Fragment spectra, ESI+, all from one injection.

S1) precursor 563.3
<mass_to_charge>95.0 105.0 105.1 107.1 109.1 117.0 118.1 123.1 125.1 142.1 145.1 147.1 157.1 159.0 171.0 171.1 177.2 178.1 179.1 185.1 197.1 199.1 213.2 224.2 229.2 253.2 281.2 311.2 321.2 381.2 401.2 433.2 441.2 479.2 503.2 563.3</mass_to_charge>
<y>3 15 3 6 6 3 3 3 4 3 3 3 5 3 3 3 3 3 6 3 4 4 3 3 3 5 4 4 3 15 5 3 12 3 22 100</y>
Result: Best ion formula, uncertain: C31H40NaO8+. Confidence 0.59. RT = 4.0 min

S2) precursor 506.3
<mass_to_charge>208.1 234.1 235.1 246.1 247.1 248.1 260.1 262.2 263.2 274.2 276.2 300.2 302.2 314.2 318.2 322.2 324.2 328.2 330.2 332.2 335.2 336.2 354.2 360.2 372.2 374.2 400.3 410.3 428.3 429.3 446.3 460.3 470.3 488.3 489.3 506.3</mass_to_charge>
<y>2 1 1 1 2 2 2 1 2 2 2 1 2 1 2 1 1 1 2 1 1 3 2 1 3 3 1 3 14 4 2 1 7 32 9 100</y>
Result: Best ion formula, uncertain: C32H44NO4+. Confidence 0.61. RT = 3.3 min

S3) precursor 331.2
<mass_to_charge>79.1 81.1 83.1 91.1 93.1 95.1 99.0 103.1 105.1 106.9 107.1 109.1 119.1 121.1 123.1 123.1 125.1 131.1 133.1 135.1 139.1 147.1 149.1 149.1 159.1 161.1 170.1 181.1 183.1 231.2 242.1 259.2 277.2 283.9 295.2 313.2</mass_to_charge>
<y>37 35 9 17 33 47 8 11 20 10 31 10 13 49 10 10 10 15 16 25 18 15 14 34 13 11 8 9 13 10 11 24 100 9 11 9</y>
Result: Best ion formula, uncertain: C18H35O5+. Confidence 0.83. RT = 2.9 min

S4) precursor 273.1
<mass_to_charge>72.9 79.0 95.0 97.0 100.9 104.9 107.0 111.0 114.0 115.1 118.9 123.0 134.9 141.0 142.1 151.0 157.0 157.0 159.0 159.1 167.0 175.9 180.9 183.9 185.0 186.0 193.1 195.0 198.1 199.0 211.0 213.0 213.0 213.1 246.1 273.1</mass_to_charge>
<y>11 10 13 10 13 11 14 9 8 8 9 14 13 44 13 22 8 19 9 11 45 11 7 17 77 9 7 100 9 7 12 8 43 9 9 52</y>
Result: Best ion formula, uncertain: C15H22NaO3+. This ion alone may not settle the call. RT = 3.1 min

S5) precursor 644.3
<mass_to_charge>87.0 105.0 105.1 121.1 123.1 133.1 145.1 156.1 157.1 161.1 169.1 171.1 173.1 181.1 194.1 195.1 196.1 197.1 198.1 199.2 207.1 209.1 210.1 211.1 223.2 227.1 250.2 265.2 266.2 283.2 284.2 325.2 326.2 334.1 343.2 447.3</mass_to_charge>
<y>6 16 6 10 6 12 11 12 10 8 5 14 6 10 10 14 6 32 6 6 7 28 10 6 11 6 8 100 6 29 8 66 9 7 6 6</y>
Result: Likely formula C35H46O10 ([M+NH4]+, ion C35H50NO10+). Confidence 0.86. RT = 4.3 min

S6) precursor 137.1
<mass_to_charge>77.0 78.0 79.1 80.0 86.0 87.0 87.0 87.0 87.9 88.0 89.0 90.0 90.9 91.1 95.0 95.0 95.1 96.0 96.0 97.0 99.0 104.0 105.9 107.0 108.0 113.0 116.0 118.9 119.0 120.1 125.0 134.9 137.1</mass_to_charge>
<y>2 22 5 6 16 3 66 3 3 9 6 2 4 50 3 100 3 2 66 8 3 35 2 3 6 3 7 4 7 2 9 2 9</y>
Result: Best ion formula, uncertain: C8H9O2+. Possibly formed in the source. RT = 2.5 min

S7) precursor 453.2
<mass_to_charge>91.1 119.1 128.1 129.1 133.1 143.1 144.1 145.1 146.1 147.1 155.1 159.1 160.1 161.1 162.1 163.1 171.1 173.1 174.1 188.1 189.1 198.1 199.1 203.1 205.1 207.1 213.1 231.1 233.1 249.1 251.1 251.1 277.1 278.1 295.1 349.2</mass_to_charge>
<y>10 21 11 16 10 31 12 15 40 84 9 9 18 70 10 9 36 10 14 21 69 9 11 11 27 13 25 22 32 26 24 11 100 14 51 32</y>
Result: Likely formula C23H32O9 ([M+H]+, ion C23H33O9+). Confidence 0.89. RT = 3.9 min

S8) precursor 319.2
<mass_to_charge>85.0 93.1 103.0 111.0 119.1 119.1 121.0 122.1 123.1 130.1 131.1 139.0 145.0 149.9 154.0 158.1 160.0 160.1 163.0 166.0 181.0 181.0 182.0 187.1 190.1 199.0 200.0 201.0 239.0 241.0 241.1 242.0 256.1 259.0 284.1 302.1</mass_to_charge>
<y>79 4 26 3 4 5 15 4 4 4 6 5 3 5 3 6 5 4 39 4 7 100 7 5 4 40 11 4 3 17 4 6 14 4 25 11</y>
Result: Best ion formula, uncertain: C17H23N2O4+. A better scan would help confirm this. RT = 2.7 min

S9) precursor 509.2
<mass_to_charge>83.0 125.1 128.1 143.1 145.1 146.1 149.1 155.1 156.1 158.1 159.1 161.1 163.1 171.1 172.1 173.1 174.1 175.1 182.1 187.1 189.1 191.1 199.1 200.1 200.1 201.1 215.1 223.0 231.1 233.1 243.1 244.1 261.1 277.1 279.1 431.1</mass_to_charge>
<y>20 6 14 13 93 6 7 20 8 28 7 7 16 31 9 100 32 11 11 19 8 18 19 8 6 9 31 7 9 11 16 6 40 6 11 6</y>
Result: [M+H]+ of C26H36O10, probably Nortrilobolide, CC=C(C)C(=O)OC1CC2C(=C1C)C1OC(=O)C(C)(O)C1(O)C(OC(=O)CCC)CC2(C)OC(C)=O. Confidence 0.76. RT = 3.8 min.
Structure candidates for C26H36O10 [M+H]+, most likely first: Nortrilobolide, CC=C(C)C(=O)OC1CC2C(=C1C)C1OC(=O)C(C)(O)C1(O)C(OC(=O)CCC)CC2(C)OC(C)=O, p=0.76; something else, p=0.24

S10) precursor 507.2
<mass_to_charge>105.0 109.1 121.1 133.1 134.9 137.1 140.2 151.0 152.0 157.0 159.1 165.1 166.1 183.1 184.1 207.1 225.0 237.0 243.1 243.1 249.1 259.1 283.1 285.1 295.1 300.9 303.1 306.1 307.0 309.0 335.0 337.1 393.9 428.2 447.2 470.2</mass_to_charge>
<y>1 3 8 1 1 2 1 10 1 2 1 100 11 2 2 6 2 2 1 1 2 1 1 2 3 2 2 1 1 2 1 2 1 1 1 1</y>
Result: Best ion formula, uncertain: C25H31O11+. Confidence 0.82. RT = 2.3 min

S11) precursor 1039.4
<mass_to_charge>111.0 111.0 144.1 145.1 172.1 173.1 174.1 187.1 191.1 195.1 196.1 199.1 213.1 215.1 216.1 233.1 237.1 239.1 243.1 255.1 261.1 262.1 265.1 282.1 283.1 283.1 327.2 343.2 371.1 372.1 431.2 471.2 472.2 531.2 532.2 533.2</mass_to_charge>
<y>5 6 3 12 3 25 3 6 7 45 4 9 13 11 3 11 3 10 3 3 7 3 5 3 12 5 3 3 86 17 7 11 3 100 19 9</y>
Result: Best ion formula, uncertain: C52H72NaO20+. Confidence 0.54. RT = 3.8 min.
Structure candidates for C26H36O10 [2M+Na]+, most likely first: Nortrilobolide, CC=C(C)C(=O)OC1CC2C(=C1C)C1OC(=O)C(C)(O)C1(O)C(OC(=O)CCC)CC2(C)OC(C)=O, p=0.24; something else, p=0.76

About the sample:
Acquired on: Maxis II HD Bruker q-TOF
Run details: run type: standard
Data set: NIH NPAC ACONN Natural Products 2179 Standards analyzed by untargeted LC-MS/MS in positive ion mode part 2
